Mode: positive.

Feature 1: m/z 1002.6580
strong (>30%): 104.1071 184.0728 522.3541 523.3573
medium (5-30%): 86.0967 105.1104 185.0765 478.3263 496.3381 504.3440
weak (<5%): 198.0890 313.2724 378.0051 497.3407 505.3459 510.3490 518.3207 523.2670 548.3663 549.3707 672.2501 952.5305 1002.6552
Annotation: Low-mass fragments fit 104.1071 C5H14NO+, 86.0967 C5H12N+. Possible markers: 104.1071 (choline). tR 2.1 min. CE 25.

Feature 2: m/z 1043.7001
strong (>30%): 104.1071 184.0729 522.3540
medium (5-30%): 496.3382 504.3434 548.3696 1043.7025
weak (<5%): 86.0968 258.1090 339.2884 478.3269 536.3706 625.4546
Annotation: Composition C52H105N2O14P2+; not identified further. Likely class: Glycerophospholipids. Confidence 0.99. tR 2.1 min. CE 25.
Annotated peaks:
- 104.1071 C5H14NO+
- 184.0729 C5H15NO4P+
- 1043.7025 C52H105N2O14P2+ precursor

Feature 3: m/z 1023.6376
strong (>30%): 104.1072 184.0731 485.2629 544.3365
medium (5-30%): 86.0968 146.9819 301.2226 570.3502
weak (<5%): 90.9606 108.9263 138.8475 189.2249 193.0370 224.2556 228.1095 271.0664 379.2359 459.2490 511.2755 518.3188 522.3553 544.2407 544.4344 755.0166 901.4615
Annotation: Low-mass fragments fit 104.1072 C5H14NO+, 86.0968 C5H12N+. Possible markers: 104.1072 (choline). tR 2.3 min. CE 25.

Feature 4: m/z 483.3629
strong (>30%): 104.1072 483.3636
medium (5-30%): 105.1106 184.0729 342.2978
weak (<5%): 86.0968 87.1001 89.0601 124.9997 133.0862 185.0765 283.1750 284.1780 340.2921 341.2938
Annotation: A weak lead: LPC O-16:0, C24H52NO6P, [M+H]+. What was isolated is the M+1 isotope of that ion. Confidence 0.64. tR 2.3 min. CE 25.

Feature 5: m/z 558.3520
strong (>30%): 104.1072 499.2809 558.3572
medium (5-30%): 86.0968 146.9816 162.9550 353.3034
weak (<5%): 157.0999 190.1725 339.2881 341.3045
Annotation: A weak lead: LPC 19:1, C27H54NO7P, [M+Na]+. Confidence 0.50. tR 2.5 min. CE 25.
Annotated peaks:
- 86.0968 C5H12N+
- 104.1072 C5H14NO+
- 146.9816 C2H5NaO4P+
- 341.3045 C21H41O3+
- 353.3034 C20H42NaO3+
- 499.2809 C24H45NaO7P+ (C3H9N lost)
- 558.3572 C27H54NNaO7P+ precursor

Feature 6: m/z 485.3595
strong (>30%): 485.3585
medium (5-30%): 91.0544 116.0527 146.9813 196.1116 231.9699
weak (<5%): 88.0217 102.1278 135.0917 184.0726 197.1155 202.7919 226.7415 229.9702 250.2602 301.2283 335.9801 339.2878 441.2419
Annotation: Low-mass fragments fit 135.0917 C8H11N2+, 102.1278 C6H16N+, 91.0544 C7H7+. Possible markers: 91.0544 (benzyl or tropylium). tR 2.6 min. CE 25.

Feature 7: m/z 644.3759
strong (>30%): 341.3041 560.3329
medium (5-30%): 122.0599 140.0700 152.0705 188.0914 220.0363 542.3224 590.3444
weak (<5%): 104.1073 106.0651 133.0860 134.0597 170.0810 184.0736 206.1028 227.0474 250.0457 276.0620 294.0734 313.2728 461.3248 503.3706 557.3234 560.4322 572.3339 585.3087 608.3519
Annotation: Likely formula C29H58NO12P ([M+H]+, ion C29H59NO12P+). Likely class: Glycerophospholipids. Confidence 0.92. tR 2.7 min. CE 25.
Annotated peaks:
- 122.0599 C7H8NO+
- 140.0700 C7H10NO2+
- 152.0705 C8H10NO2+
- 188.0914 C8H14NO4+
- 206.1028 C8H16NO5+
- 294.0734 C10H17NO7P+
Possible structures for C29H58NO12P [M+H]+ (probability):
- CCCCCCCCCCCCCCCCCC(=O)OCC(O)COP(=O)(O)OCCNCC1(O)OCC(O)C(O)C1O: 0.32
- CCCCCCCCCCCCCCCCCC(=O)OC(CO)COP(=O)(O)OCCNCC1(O)OCC(O)C(O)C1O: 0.17
- not listed: 0.51

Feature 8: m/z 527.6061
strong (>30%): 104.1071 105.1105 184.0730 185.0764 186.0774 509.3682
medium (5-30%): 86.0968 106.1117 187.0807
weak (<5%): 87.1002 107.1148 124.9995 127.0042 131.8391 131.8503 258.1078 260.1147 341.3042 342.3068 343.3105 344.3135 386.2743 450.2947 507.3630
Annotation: Low-mass fragments fit 104.1071 C5H14NO+, 86.0968 C5H12N+. Possible markers: 104.1071 (choline). The spectrum may be mixed. tR 2.8 min. CE 25.

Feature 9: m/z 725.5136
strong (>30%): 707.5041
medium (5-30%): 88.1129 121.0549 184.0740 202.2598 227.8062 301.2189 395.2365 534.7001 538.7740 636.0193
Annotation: Mass differences fit H2O to 707.5041. Low-mass fragments fit 88.1129 C5H14N+. tR 3.1 min. CE 25.

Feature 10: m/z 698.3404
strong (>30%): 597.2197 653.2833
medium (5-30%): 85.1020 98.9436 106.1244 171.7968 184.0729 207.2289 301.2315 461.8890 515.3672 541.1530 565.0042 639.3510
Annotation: Tentative formulas, best first: C38H49N3NaO8+ (56% of fragment height). Mass differences fit C2H7N to 653.2833. Low-mass fragments fit 85.1020 C6H13+. tR 3.2 min. CE 25.

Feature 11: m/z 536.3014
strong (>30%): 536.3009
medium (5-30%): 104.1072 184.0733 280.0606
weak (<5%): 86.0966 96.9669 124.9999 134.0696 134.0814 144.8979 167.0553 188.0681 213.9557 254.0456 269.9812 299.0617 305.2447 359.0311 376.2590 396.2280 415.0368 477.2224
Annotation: A weak lead: LPC 16:0, C24H50NO7P, [M+K]+. What was isolated is the M+2 isotope of that ion. Confidence 0.58. tR 3.2 min. CE 25.

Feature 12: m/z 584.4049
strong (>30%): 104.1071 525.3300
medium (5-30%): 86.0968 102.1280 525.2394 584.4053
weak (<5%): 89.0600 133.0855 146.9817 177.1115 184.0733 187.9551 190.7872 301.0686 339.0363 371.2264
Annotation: Low-mass fragments fit 104.1071 C5H14NO+, 102.1280 C6H16N+, 86.0968 C5H12N+. Possible markers: 104.1071 (choline). tR 3.5 min. CE 25.

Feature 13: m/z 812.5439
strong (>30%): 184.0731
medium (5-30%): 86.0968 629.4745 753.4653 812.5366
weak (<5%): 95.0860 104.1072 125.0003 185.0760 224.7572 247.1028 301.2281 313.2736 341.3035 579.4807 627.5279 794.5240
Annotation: Likely formula C44H78NO10P ([M+H]+, ion C44H79NO10P+). Likely class: Glycerophospholipids. A better scan would help confirm this. Confidence 0.73. tR 3.5 min. CE 25.
Annotated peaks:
- 86.0968 C5H12N+
- 184.0731 C5H15NO4P+
- 629.4745 C32H70O9P+
- 812.5366 C44H79NO10P+ precursor

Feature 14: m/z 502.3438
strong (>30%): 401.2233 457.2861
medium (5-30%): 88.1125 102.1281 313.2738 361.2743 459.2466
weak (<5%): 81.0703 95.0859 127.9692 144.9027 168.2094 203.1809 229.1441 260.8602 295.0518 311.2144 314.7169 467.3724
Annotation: Tentative formulas, best first: C30H49NO3P+ (68% of fragment height). Low-mass fragments fit 102.1281 C6H16N+, 88.1125 C5H14N+. The spectrum may be mixed. tR 3.7 min. CE 25.

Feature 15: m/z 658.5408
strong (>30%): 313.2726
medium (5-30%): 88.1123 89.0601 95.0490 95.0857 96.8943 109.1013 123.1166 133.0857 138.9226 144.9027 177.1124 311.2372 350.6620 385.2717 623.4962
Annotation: Composition C41H72NO5+; not identified further. tR 3.7 min. CE 25.

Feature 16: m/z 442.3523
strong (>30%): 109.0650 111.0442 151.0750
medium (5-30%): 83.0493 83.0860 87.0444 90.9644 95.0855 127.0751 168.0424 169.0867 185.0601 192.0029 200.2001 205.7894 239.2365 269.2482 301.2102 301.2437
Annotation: Composition C25H48NO5+; not identified further. A better scan would help confirm this. Confidence 0.95. tR 3.8 min. CE 25.
Annotated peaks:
- 83.0493 C5H7O+
- 83.0860 C6H11+
- 87.0444 C4H7O2+
- 95.0855 C7H11+
- 109.0650 C7H9O+
- 111.0442 C6H7O2+
- 127.0751 C7H11O2+
- 151.0750 C9H11O2+
- 169.0867 C9H13O3+
- 239.2365 C16H31O+
- 269.2482 C17H33O2+

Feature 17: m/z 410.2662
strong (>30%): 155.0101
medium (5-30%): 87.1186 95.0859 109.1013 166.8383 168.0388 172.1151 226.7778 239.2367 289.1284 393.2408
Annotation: Tentative formulas, best first: C19H41NO6P+ (60% of fragment height). If C19H41NO6P+: assigned ions: 393.2408 C19H38O6P+, 239.2367 C16H31O+, 155.0101 C3H8O5P+, 109.1013 C8H13+, 95.0859 C7H11+. Mass differences fit NH3 to 393.2408. tR 3.8 min. CE 25.

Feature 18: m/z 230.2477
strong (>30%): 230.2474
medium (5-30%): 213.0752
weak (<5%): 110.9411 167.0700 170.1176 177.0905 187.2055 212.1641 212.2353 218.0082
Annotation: Ion formula probably C14H32NO+. tR 3.8 min. CE 25.

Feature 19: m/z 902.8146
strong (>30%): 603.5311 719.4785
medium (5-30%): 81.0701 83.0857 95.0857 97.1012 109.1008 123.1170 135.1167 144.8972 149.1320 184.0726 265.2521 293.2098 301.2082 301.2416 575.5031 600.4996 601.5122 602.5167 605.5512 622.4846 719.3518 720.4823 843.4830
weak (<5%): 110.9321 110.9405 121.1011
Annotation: Composition C57H108NO6+; not identified further. tR 4.1 min. CE 25.

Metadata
Source: Mus musculus
Acquired on: Thermo Q Exactive Plus Orbitrap
Genotype: wild type
Treatment: 24 h fasting then N-acetylcysteine
Material: liver
Time: 3 h NAC
Method: positive mode, reversed phase C18
This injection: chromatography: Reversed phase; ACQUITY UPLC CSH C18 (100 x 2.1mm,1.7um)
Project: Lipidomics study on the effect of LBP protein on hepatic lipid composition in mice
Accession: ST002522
